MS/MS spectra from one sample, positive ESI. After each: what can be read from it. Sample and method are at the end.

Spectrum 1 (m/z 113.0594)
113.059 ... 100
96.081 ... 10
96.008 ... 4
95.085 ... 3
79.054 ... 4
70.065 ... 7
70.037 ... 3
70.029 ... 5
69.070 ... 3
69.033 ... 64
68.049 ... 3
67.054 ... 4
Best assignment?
Small ions: 79.054 C6H7+, 70.029 C3H4NO+, 69.033 C4H5O+, 67.054 C5H7+. Retention 345 s.

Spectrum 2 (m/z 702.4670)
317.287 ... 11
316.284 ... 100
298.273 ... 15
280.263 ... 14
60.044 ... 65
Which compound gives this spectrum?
Small ions: 60.044 C2H6NO+. Formula candidates: C39H64N3O8+ (score 0.31, explains 88%). Retention 342 s.

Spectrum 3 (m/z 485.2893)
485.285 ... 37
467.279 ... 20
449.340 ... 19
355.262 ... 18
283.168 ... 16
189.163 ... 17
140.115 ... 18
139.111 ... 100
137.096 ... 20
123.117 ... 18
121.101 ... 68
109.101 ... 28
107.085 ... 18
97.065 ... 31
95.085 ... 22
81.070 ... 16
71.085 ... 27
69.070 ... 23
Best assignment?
Losses from the precursor: H2O to 467.279. Best ion formula, uncertain: C29H41O6+. This scan alone may not settle the call. (p = 0.74). Retention 331 s.

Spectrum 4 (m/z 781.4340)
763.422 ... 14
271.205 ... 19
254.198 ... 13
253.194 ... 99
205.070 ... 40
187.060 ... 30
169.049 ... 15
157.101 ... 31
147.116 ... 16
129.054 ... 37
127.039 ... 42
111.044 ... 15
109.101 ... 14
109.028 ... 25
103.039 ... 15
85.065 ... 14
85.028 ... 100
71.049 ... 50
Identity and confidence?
Losses from the precursor: H2O to 763.422. Likely formula C41H64O14 ([M+H]+, ion C41H65O14+). (p = 0.81). Retention 339 s.

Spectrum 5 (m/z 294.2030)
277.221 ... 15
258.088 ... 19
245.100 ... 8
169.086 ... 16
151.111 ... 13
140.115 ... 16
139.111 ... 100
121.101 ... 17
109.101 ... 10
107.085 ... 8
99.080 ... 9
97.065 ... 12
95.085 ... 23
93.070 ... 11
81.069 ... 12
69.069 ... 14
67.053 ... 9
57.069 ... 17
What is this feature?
Small ions: 139.111 C9H15O+, 109.101 C8H13+, 99.080 C6H11O+, 97.065 C6H9O+, 95.085 C7H11+, 93.070 C7H9+. Retention 336 s.

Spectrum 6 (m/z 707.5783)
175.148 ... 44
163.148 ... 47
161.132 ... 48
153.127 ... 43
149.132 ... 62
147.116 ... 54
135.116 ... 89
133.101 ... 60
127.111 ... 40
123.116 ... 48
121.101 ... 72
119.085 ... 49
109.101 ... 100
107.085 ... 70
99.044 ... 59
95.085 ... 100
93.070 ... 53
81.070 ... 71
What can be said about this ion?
Formula candidates: C43H79O7+ (score 0.52, explains 100%). Top candidate: [M+H]+ of C43H78O7. Assuming C43H79O7+: fragments: 135.116 C10H15+, 109.101 C8H13+, 95.085 C7H11+, 81.070 C6H9+. Retention 330 s.

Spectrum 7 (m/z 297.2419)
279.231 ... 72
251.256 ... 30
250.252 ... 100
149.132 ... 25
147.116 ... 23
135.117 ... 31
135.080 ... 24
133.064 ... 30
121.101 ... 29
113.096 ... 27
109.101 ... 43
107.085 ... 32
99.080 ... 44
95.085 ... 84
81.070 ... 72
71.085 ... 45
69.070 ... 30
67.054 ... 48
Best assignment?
Losses from the precursor: H2O to 279.231. Peaks explained: 95.085 C7H11+, 81.070 C6H9+. Ion formula C18H33O3+; adduct and structure open. (p = 1.00). Retention 345 s.

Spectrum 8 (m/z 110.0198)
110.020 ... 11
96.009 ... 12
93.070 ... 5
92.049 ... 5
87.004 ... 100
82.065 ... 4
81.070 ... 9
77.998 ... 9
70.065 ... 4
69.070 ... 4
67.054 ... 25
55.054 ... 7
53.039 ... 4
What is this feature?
Unknown. Retention 343 s.

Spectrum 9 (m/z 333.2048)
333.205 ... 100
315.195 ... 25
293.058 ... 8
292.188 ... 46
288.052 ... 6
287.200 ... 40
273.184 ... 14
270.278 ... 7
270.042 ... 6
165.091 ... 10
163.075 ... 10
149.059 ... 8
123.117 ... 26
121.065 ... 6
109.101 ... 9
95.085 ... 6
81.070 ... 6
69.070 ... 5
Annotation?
Losses from the precursor: H2O to 315.195, CH2O2 to 287.200, C2H4O2 to 273.184. Main product ions: 315.195 C20H27O3+, 287.200 C19H27O2+, 273.184 C18H25O2+, 163.075 C10H11O2+. Likely formula C20H28O4 ([M+H]+, ion C20H29O4+). (p = 0.73). Retention 336 s.

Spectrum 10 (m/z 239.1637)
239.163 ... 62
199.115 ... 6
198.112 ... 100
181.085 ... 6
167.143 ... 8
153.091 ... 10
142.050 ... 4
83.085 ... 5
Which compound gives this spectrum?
Fragment formulas: 181.085 C10H13O3+, 167.143 C11H19O+, 153.091 C9H13O2+. Best ion formula, uncertain: C14H23O3+. Some main peaks are unassigned, so the spectrum may be mixed. Retention 334 s.

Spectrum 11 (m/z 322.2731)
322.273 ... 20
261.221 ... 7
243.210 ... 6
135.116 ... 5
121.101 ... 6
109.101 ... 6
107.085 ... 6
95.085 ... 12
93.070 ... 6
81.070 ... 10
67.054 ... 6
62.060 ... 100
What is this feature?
Fragments: 261.221 C18H29O+, 109.101 C8H13+, 95.085 C7H11+, 81.070 C6H9+, 67.054 C5H7+, 62.060 C2H8NO+. Tentatively the lipid NAE 18:3 (C20H35NO2, [M+H]+). (p = 0.98). Retention 344 s.

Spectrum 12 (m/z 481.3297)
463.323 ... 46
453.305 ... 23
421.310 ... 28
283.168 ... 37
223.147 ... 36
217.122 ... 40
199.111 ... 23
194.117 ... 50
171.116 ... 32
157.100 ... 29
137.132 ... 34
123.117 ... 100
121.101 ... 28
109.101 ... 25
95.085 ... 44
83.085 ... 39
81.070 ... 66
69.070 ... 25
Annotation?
Losses from the precursor: C2H4O2 to 421.310. Assigned ions: 217.122 C14H17O2+, 95.085 C7H11+, 83.085 C6H11+, 81.070 C6H9+. Best ion formula, uncertain: C31H45O4+. (p = 0.63). Retention 332 s.

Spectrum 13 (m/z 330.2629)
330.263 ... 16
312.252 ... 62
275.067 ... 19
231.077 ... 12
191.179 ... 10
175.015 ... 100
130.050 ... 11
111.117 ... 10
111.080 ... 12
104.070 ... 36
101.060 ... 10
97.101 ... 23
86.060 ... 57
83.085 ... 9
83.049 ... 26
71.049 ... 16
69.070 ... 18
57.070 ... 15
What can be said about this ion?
Losses from the precursor: H2O to 312.252. Fragments: 312.252 C18H34NO3+, 86.060 C4H8NO+. Likely formula C18H35NO4 ([M+H]+, ion C18H36NO4+). (p = 0.98). Retention 340 s.

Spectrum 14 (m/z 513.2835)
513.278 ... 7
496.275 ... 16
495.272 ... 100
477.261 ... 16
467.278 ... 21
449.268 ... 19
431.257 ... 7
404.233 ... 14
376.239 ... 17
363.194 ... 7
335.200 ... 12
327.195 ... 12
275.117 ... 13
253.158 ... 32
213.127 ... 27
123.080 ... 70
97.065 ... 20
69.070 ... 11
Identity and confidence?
Losses from the precursor: H2O to 495.272, CH2O2 to 467.278, CH2O2 + H2O to 449.268. Fragments: 495.272 C30H39O6+, 123.080 C8H11O+. Likely formula C30H40O7 ([M+H]+, ion C30H41O7+). (p = 0.85). Retention 337 s.

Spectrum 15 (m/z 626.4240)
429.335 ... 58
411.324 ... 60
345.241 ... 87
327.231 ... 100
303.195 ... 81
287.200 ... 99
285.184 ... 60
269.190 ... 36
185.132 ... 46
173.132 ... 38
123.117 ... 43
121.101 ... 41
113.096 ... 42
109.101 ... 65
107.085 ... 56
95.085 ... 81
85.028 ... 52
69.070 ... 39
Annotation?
Fragment formulas: 327.231 C22H31O2+, 287.200 C19H27O2+. Best ion formula, uncertain: C34H60NO9+. (p = 0.59). Retention 339 s.

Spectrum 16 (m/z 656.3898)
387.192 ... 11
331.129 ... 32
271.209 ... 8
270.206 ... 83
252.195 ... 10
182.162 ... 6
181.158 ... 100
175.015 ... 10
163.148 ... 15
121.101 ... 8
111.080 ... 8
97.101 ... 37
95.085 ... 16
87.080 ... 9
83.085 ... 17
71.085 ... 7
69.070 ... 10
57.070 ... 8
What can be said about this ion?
Formula candidates: C34H59NO9P+ (score 0.81, explains 93%). Top candidate: [M+H]+ of C34H58NO9P. Assuming C34H59NO9P+: peaks explained: 331.129 C15H24O6P+, 270.206 C15H28NO3+, 181.158 C12H21O+, 97.101 C7H13+. Retention 341 s.

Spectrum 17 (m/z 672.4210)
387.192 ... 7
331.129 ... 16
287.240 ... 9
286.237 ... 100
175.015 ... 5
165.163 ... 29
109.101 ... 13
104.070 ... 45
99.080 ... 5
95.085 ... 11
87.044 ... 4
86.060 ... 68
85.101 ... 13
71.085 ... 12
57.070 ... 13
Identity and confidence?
Formula candidates: C35H63NO9P+ (score 0.62, explains 96%). Assuming C35H63NO9P+: fragment formulas: 286.237 C16H32NO3+, 104.070 C4H10NO2+, 86.060 C4H8NO+. Retention 341 s.

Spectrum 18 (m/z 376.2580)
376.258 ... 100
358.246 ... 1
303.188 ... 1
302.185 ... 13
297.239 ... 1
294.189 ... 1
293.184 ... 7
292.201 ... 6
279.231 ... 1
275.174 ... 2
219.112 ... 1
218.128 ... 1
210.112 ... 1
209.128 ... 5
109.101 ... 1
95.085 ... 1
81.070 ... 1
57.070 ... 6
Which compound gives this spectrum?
Fragment formulas: 302.185 C17H24N3O2+, 292.201 C16H26N3O2+, 209.128 C11H17N2O2+, 57.070 C4H9+. [M+H]+ of C21H33N3O3, probably CC(C)(C)C(=O)Nc1cc(NC(=O)C(C)(C)C)cc(NC(=O)C(C)(C)C)c1. (p = 0.75). Retention 333 s.
Ranked candidates for C21H33N3O3 [M+H]+: CC(C)(C)C(=O)Nc1cc(NC(=O)C(C)(C)C)cc(NC(=O)C(C)(C)C)c1: 0.75; none of these: 0.25

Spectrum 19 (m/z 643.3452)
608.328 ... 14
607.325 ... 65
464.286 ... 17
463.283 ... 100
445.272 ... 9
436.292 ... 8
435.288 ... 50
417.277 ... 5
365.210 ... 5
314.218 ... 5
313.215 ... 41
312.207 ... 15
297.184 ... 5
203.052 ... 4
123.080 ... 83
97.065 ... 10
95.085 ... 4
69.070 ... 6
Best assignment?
Losses from the precursor: 2 H2O to 607.325, C6H12O6 to 463.283. Fragment formulas: 607.325 C36H47O8+, 463.283 C30H39O4+, 123.080 C8H11O+. [M+H]+ of C36H50O10; a weak lead is Sodagnitin C, C=C(C1=CC(=O)C(C)(C)O1)C1CC=C(C2CCC3C2(C)CCC2C(C)(C)C(=O)C(OC(=O)CC(C)(O)CC(=O)O)CC23C)C(O)O1 or something close to it. (p = 0.50). Retention 336 s.
Ranked candidates for C36H50O10 [M+H]+: Sodagnitin C, C=C(C1=CC(=O)C(C)(C)O1)C1CC=C(C2CCC3C2(C)CCC2C(C)(C)C(=O)C(OC(=O)CC(C)(O)CC(=O)O)CC23C)C(O)O1: 0.32; none of these: 0.68

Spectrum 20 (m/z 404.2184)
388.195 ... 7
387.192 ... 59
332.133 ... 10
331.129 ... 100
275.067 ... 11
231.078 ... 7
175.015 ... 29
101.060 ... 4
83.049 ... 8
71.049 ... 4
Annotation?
Reads as metal adduct ion. (p = 0.57). Retention 340 s.

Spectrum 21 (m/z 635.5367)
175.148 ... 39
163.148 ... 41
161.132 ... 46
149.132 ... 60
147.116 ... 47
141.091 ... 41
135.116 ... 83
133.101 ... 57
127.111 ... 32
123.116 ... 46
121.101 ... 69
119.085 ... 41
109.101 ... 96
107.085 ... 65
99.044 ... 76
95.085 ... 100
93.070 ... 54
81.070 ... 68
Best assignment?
Formula candidates: C43H71O3+ (score 0.76, explains 100%). Top candidate: [M+H]+ of C43H70O3. Assuming C43H71O3+: assigned ions: 135.116 C10H15+, 109.101 C8H13+, 99.044 C5H7O2+, 95.085 C7H11+. Retention 329 s.

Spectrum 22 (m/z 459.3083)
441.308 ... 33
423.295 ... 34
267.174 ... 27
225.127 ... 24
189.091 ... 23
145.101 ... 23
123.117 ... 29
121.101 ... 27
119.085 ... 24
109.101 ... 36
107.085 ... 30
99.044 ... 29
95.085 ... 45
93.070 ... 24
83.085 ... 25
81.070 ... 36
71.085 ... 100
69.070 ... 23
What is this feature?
Peaks explained: 109.101 C8H13+, 107.085 C8H11+, 99.044 C5H7O2+, 95.085 C7H11+, 81.070 C6H9+, 71.085 C5H11+. Likely formula C28H42O5 ([M+H]+, ion C28H43O5+). (p = 0.72). Retention 335 s.

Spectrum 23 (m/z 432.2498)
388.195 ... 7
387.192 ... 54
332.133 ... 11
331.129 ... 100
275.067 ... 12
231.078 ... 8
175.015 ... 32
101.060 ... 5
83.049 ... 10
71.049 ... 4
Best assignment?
Losses from the precursor: C2H7N to 387.192. Small ions: 83.049 C5H7O+. Formula candidates: C21H39NO6P+ (score 0.31, explains 85%). Retention 339 s.

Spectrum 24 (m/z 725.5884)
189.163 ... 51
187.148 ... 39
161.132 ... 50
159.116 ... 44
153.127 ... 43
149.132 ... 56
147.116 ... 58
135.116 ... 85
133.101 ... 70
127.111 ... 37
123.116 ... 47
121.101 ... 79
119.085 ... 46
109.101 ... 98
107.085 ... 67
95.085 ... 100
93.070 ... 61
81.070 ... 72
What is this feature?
Small ions: 147.116 C11H15+, 135.116 C10H15+, 133.101 C10H13+, 109.101 C8H13+, 107.085 C8H11+, 95.085 C7H11+, 93.070 C7H9+, 81.070 C6H9+. Formula candidates: C43H81O8+ (score 0.34, explains 100%). Retention 342 s.

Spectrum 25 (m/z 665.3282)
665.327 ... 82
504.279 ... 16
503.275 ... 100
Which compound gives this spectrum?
Losses from the precursor: C6H10O5 to 503.275. Best ion formula, uncertain: C36H50NaO10+. (p = 0.65). Retention 337 s.

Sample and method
Source: Alternaria
Instrument: Q Exactive
Study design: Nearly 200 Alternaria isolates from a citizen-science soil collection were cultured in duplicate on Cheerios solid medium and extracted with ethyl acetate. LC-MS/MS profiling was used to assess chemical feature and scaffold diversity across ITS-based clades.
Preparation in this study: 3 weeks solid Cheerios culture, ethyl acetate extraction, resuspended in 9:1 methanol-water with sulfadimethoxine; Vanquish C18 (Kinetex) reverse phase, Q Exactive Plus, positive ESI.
Extract: ethyl acetate
Material: fungal culture extract
Method: C18 reverse phase, positive ESI, Q Exactive
Time: 3 weeks
Title: Chemical and Genetic Fungal Diversity
